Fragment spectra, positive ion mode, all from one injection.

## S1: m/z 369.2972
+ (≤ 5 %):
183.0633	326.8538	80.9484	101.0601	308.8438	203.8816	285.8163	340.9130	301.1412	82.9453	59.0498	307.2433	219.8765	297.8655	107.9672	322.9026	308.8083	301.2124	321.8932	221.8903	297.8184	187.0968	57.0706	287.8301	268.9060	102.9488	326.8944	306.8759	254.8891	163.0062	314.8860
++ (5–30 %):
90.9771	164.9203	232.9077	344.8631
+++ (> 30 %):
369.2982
By mass alone: 101.0601 C5H9O2+, 59.0498 C3H7O+, 57.0706 C4H9+. No confident formula. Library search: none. Observed at 4641 s.

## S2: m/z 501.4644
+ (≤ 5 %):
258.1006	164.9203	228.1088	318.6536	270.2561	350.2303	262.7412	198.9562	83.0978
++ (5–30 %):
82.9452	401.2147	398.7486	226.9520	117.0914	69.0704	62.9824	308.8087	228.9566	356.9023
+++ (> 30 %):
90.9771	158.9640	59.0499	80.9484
By mass alone: 117.0914 C6H13O2+, 69.0704 C5H9+, 59.0499 C3H7O+. No confident formula. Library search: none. Observed at 4647 s.

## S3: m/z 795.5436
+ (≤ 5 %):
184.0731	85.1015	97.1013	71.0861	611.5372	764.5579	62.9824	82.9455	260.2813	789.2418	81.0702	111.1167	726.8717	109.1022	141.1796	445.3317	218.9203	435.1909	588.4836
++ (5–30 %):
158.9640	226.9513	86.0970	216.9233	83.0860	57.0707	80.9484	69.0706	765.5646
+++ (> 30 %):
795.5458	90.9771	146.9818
By mass alone: 111.1167 C8H15+, 97.1013 C7H13+, 86.0970 C5H12N+, 85.1015 C6H13+, 83.0860 C6H11+, 81.0702 C6H9+, 71.0861 C5H11+, 69.0706 C5H9+. No confident formula. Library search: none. Observed at 4658 s.

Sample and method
Species: Bathymodiolus azoricus
Instrument: Q Exactive
Study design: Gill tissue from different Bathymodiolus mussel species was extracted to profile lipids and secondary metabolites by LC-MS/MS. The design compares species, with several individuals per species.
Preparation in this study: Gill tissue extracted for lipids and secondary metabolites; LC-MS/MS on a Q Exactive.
Material: gill tissue
Dataset: Bathymodiolus comp
